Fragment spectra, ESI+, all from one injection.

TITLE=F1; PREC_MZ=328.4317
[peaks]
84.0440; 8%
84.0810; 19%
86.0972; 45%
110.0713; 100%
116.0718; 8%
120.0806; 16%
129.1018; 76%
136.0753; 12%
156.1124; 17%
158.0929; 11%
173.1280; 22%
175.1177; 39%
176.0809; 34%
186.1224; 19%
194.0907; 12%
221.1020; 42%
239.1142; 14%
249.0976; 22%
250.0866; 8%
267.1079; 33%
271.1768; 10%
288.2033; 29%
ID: Small ions: 120.0806 C8H10N+, 110.0713 C5H8N3+, 86.0972 C5H12N+, 84.0810 C5H10N+, 84.0440 C4H6NO+. Commonly read as 120.0806 (phenylalanine immonium), 110.0713 (histidine immonium), 86.0972 (leucine or isoleucine immonium), though other structures fit. Eluted at 198 s.

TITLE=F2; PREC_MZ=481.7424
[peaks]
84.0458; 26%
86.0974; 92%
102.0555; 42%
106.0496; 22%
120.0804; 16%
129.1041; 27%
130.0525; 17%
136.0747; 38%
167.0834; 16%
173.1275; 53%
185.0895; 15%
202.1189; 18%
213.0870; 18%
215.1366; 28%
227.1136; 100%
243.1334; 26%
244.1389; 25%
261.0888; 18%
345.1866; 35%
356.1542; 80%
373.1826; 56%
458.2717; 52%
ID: Small ions: 120.0804 C8H10N+, 106.0496 C3H8NO3+, 102.0555 C4H8NO2+. Commonly read as 120.0804 (phenylalanine immonium), though other structures fit. Eluted at 191 s.

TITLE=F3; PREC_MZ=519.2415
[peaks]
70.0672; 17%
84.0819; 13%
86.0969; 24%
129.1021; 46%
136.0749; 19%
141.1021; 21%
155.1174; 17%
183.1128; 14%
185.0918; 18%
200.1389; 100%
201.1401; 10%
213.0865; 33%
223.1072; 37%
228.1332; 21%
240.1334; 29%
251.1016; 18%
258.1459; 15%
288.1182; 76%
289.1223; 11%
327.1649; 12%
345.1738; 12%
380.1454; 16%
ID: Small ions: 86.0969 C5H12N+. Commonly read as 86.0969 (leucine or isoleucine immonium), though other structures fit. Eluted at 197 s.

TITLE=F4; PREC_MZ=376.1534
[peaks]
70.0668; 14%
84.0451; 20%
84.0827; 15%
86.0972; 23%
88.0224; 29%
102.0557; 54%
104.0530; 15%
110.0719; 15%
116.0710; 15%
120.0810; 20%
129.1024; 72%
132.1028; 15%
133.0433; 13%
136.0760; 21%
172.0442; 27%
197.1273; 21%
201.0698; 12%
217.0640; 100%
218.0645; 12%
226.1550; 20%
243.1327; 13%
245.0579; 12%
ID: Small ions: 136.0760 C8H10NO+, 132.1028 C6H14NO2+, 120.0810 C8H10N+, 116.0710 C5H10NO2+, 102.0557 C4H8NO2+, 86.0972 C5H12N+, 84.0451 C4H6NO+. Commonly read as 136.0760 (tyrosine immonium), 120.0810 (phenylalanine immonium), 86.0972 (leucine or isoleucine immonium), though other structures fit. Eluted at 184 s.

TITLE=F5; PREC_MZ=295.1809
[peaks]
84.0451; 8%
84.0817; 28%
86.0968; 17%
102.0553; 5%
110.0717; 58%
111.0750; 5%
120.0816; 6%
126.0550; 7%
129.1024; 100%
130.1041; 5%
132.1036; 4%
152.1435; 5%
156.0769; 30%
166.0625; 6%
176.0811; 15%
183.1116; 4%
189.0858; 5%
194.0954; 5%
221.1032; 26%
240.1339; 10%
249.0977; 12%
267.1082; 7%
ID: Small ions: 120.0816 C8H10N+, 102.0553 C4H8NO2+, 86.0968 C5H12N+, 84.0451 C4H6NO+. Commonly read as 86.0968 (leucine or isoleucine immonium), though other structures fit. Eluted at 188 s.

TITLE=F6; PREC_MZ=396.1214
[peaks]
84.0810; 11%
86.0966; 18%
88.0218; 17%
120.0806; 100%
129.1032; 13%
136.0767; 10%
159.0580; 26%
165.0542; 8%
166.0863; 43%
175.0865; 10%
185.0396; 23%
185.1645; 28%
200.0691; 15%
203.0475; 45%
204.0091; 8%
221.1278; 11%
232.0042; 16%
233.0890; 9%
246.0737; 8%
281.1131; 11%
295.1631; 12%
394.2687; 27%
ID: Small ions: 120.0806 C8H10N+, 86.0966 C5H12N+, 84.0810 C5H10N+. Commonly read as 120.0806 (phenylalanine immonium), 86.0966 (leucine or isoleucine immonium), though other structures fit. Eluted at 193 s.

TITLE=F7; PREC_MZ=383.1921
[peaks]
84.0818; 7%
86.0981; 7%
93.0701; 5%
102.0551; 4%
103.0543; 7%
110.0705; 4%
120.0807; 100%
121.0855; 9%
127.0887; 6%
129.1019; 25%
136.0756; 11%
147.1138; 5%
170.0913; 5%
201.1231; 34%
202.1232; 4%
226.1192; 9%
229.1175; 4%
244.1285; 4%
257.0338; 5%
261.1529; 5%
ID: Small ions: 120.0807 C8H10N+, 103.0543 C8H7+. Commonly read as 120.0807 (phenylalanine immonium), though other structures fit. Eluted at 191 s.

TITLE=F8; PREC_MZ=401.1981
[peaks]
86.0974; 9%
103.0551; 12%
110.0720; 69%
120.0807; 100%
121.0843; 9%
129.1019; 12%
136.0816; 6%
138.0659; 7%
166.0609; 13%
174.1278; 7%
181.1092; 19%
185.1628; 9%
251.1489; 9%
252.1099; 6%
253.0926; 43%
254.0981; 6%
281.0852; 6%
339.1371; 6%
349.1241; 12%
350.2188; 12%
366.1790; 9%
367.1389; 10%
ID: Small ions: 174.1278 C12H16N+, 166.0609 C7H8N3O2+, 138.0659 C6H8N3O+, 120.0807 C8H10N+, 103.0551 C8H7+. Commonly read as 120.0807 (phenylalanine immonium), though other structures fit. Eluted at 186 s.

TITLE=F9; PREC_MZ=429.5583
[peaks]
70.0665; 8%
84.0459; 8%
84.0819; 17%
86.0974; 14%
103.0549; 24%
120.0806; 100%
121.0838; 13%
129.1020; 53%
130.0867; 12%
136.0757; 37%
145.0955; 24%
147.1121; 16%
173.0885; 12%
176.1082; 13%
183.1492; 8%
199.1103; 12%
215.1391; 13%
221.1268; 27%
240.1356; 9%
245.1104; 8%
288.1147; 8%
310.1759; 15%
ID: Small ions: 136.0757 C8H10NO+, 130.0867 C6H12NO2+, 120.0806 C8H10N+, 103.0549 C8H7+. Commonly read as 136.0757 (tyrosine immonium), 120.0806 (phenylalanine immonium), though other structures fit. Eluted at 194 s.

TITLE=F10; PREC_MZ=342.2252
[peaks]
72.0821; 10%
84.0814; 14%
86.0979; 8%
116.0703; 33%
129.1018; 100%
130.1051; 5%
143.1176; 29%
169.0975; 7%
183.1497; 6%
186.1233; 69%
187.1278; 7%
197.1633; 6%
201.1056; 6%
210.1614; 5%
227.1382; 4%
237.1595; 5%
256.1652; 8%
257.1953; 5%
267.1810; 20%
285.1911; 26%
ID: Small ions: 116.0703 C5H10NO2+, 84.0814 C5H10N+. Eluted at 201 s.

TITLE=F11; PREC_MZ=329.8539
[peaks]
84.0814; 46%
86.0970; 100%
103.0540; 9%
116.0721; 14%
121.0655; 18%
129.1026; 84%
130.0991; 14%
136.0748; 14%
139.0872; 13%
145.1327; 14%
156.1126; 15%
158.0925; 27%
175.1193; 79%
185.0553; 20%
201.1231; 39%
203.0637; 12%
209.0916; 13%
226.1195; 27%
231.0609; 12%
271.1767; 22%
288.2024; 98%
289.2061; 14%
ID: Small ions: 121.0655 C8H9O+, 103.0540 C8H7+, 86.0970 C5H12N+, 84.0814 C5H10N+. Commonly read as 86.0970 (leucine or isoleucine immonium), 84.0814 (lysine or pipecolate immonium), though other structures fit. Eluted at 181 s.

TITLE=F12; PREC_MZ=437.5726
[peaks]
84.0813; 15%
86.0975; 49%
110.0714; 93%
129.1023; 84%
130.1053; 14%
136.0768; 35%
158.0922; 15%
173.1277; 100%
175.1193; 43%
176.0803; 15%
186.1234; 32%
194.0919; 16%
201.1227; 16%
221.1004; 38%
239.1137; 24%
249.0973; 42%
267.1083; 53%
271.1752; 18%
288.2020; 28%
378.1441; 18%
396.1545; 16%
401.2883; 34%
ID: Small ions: 158.0922 C6H12N3O2+, 110.0714 C5H8N3+, 84.0813 C5H10N+. Commonly read as 110.0714 (histidine immonium), though other structures fit. Eluted at 198 s.

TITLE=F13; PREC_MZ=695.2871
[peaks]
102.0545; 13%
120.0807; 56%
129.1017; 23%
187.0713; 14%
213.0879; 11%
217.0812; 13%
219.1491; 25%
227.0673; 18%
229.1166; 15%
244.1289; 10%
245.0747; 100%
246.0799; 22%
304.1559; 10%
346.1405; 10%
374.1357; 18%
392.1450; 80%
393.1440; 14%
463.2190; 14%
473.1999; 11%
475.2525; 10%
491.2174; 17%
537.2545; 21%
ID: Small ions: 120.0807 C8H10N+, 102.0545 C4H8NO2+. Commonly read as 120.0807 (phenylalanine immonium), though other structures fit. Eluted at 195 s.

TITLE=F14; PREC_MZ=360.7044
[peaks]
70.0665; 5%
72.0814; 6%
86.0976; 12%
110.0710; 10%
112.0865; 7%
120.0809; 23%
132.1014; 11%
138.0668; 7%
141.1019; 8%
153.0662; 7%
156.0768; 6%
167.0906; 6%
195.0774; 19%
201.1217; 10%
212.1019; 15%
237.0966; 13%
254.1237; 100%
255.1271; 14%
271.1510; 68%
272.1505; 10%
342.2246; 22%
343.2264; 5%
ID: Small ions: 156.0768 C6H10N3O2+, 153.0662 C7H9N2O2+, 138.0668 C6H8N3O+, 120.0809 C8H10N+, 110.0710 C5H8N3+, 72.0814 C4H10N+. Commonly read as 120.0809 (phenylalanine immonium), though other structures fit. Eluted at 200 s.

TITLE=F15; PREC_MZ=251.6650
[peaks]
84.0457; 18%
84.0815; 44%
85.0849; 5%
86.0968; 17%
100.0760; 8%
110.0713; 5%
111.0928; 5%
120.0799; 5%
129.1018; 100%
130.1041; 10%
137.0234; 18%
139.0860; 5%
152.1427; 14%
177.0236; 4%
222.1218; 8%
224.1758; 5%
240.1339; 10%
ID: Unassigned. Eluted at 183 s.

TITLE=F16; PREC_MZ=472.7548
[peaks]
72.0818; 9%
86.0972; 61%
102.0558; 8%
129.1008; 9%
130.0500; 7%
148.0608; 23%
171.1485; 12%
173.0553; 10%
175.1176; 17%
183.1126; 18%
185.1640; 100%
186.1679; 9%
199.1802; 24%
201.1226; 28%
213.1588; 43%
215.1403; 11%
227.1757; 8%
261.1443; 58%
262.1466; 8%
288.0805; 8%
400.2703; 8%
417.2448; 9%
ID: Small ions: 148.0608 C5H10NO4+, 130.0500 C5H8NO3+, 102.0558 C4H8NO2+, 86.0972 C5H12N+. Commonly read as 86.0972 (leucine or isoleucine immonium), though other structures fit. Eluted at 196 s.

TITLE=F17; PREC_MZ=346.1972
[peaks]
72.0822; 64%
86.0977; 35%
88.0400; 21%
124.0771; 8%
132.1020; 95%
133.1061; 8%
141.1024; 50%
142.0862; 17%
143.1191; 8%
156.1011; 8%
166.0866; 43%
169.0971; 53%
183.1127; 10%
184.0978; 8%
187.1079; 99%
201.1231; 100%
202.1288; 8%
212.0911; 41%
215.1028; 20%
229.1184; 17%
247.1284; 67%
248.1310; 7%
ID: C15H28N3O6+; most likely C15H27N3O6 as [M+H]+. No structure assigned. Eluted at 181 s.
Fragment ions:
- 88.0400 C3H6NO2+
- 132.1020 C6H14NO2+
- 141.1024 C7H13N2O+
- 142.0862 C7H12NO2+
- 143.1191 C7H15N2O+
- 166.0866 C9H12NO2+ loss of C6H16N2O4
- 169.0971 C8H13N2O2+ loss of C7H15NO4
- 183.1127 C9H15N2O2+ loss of C6H13NO4
- 184.0978 C9H14NO3+ loss of C6H14N2O3
- 187.1079 C8H15N2O3+ loss of C7H13NO3
- 201.1231 C9H17N2O3+ loss of C6H11NO3
- 215.1028 C9H15N2O4+ loss of C6H13NO2
- 229.1184 C10H17N2O4+ loss of C5H11NO2
Possible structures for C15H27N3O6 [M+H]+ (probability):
- Val-Asp-Leu, CC(C)CC(NC(=O)C(CC(=O)O)NC(=O)C(N)C(C)C)C(=O)O: 0.11
- not listed: 0.89

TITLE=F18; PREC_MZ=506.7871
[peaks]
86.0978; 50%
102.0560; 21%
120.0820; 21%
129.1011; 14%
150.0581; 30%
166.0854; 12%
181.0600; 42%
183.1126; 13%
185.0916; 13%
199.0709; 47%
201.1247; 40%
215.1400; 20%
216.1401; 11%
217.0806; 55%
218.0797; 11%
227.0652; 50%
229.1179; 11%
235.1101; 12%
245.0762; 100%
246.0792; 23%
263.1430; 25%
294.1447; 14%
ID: Not annotated. Eluted at 190 s.

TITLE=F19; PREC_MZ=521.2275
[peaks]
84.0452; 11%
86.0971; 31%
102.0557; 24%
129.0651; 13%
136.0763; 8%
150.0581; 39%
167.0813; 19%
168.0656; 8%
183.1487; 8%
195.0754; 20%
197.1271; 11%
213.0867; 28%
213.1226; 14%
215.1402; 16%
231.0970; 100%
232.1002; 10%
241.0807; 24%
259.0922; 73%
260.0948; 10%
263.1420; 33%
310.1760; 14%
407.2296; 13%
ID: C21H37N4O9S+; most likely C21H36N4O9S as [M+H]+. No structure assigned. Eluted at 193 s.
Fragment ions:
- 84.0452 C4H6NO+
- 86.0971 C5H12N+
- 102.0557 C4H8NO2+
- 136.0763 C8H10NO+
- 150.0581 C5H12NO2S+
- 167.0813 C8H11N2O2+
- 168.0656 C8H10NO3+
- 183.1487 C10H19N2O+
- 213.0867 C9H13N2O4+
- 215.1402 C10H19N2O3+
- 241.0807 C14H13N2S+
- 259.0922 C10H15N2O6+
- 310.1760 C15H24N3O4+
Possible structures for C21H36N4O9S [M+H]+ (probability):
- CSCCC(NC(=O)C(CC(C)C)NC(=O)C(CCC(=O)O)NC(=O)C(N)CCC(=O)O)C(=O)O (in silico): 0.10
- CCC(C)C(NC(=O)C(CCC(=O)O)NC(=O)C(N)CCC(=O)O)C(=O)NC(CCSC)C(=O)O (in silico): 0.04
- not listed: 0.86

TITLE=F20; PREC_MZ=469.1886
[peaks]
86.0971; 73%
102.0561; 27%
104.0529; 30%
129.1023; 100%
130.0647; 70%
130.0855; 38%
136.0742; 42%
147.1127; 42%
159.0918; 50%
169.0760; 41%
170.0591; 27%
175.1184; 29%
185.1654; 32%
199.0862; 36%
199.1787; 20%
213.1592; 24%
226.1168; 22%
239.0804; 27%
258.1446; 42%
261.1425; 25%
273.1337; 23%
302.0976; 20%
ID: Small ions: 159.0918 C10H11N2+, 147.1127 C6H15N2O2+, 86.0971 C5H12N+. Commonly read as 159.0918 (tryptophan immonium), 86.0971 (leucine or isoleucine immonium), though other structures fit. Eluted at 196 s.

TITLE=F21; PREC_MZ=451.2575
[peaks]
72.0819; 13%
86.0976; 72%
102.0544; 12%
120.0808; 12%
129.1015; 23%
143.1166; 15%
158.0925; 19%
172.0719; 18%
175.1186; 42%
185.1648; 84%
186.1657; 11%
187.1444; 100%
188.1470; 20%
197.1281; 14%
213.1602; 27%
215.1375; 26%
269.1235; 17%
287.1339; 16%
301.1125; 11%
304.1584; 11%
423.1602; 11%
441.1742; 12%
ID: Small ions: 172.0719 C6H10N3O3+, 158.0925 C6H12N3O2+, 120.0808 C8H10N+. Eluted at 194 s.

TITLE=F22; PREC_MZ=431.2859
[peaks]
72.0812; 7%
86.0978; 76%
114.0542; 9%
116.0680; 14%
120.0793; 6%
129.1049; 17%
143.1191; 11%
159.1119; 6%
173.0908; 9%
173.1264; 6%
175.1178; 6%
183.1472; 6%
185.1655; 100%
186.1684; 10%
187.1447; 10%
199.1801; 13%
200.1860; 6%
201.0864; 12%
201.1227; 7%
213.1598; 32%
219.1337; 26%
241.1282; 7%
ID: C20H39N4O6+; most likely C20H38N4O6 as [M+H]+. No structure assigned. Class: Polypeptides. A better scan would help confirm this. Eluted at 187 s.
Fragment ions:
- 72.0812 C4H10N+
- 143.1191 C7H15N2O+
- 185.1655 C10H21N2O+
- 187.1447 C9H19N2O2+
- 199.1801 C11H23N2O+
- 213.1598 C11H21N2O2+
- 219.1337 C9H19N2O4+

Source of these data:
Source given for the study: food metagenome
MS platform: maXis
Study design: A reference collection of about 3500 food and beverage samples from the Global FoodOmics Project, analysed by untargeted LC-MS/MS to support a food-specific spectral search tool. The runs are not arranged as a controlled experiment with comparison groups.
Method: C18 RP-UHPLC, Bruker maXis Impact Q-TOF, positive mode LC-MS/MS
Material: food and beverage
Extract: ethanol
Data set: Global Foodomics dataset 3500
Accession: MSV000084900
